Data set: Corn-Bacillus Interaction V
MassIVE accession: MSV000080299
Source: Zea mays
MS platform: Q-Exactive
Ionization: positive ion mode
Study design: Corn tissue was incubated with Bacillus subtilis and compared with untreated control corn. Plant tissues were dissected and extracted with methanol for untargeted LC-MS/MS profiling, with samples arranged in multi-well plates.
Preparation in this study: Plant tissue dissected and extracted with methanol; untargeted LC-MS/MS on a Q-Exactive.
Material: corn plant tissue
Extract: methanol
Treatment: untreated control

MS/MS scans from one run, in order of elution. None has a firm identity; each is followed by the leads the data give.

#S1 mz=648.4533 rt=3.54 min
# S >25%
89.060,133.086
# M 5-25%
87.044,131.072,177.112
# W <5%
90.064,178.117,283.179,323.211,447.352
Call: Ion C30H66NO13+, likely [M+NH4]+ of C30H62O13; structure open. Estimated probability 0.78.
Structure candidates for C30H62O13 [M+NH4]+, most likely first: CC(CO)OCC(C)OCC(C)OCC(C)OCC(C)OCC(C)OCCOCCOCCOCCOCCOCCO (in silico) 0.10; CCCCCCOCCOCCOCCOCCOCCOCCOCCOCCOCCOCCOCCOCCO 0.03; none of these 0.87
Assigned peaks: 177.112 C8H17O4+; 133.086 C6H13O3+; 89.060 C4H9O2+; 87.044 C4H7O2+

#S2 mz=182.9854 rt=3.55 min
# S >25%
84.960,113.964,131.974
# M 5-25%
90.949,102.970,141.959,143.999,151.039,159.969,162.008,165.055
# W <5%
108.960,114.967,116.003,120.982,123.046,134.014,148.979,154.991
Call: Likely inorganic or metal-containing ion. Estimated probability 0.80.

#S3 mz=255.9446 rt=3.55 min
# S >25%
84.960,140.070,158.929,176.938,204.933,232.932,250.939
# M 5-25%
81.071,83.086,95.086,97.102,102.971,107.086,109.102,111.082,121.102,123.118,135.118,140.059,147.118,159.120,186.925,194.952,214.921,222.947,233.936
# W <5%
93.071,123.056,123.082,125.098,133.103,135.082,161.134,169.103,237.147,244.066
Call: Likely inorganic or metal-containing ion. Estimated probability 0.80.

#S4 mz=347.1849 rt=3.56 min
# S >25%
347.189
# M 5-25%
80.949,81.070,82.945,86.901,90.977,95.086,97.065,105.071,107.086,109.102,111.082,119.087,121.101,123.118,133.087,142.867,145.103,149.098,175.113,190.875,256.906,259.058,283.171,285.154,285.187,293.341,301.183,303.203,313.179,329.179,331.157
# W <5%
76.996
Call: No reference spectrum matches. No confident formula. Fragments with one fitting formula: 133.087 C6H13O3+, 123.118 C9H15+, 121.101 C9H13+, 105.071 C8H9+, 97.065 C6H9O+, 95.086 C7H11+, 81.070 C6H9+.

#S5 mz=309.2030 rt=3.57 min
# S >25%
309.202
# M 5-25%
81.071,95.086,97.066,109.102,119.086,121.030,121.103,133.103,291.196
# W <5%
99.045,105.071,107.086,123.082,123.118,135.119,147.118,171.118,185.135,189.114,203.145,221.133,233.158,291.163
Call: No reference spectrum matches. No confident formula. Fragments with one fitting formula: 109.102 C8H13+, 107.086 C8H11+, 99.045 C5H7O2+, 95.086 C7H11+.

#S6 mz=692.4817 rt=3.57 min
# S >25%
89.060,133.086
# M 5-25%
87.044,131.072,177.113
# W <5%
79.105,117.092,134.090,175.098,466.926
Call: Best ion formula, uncertain: C32H70NO14+. Estimated probability 0.67.
Structure candidates for C32H66O14 [M+NH4]+, most likely first: CC(CO)OCC(C)OCC(C)OCC(C)OCC(C)OCC(C)OCCOCCOCCOCCOCCOCCOCCO (in silico) 0.10; none of these 0.90
Assigned peaks: 177.113 C8H17O4+; 133.086 C6H13O3+; 89.060 C4H9O2+; 87.044 C4H7O2+

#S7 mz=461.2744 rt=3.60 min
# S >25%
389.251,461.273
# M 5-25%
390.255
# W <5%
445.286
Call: Ion C21H42NaO9+, likely [M+Na]+ of C21H42O9; structure open. Estimated probability 0.78.
Structure candidates for C21H42O9 [M+Na]+, most likely first: CC(O)COC(C)COC(C)COC(C)COC(C)COC(C)COCCC(=O)O 0.24; CC(O)COC(C)COC(C)COC(C)COC(C)COC(C)COC(C)C(=O)O (in silico) 0.11; none of these 0.65
Assigned peaks: 461.273 C21H42NaO9+ (precursor); 389.251 C18H38NaO7+ loss of C3H4O2

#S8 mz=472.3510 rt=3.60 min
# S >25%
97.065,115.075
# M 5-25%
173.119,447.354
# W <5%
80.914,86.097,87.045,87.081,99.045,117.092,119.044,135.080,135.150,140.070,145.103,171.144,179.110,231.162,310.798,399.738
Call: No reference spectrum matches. No confident formula. Fragments with one fitting formula: 115.075 C6H11O2+, 97.065 C6H9O+.
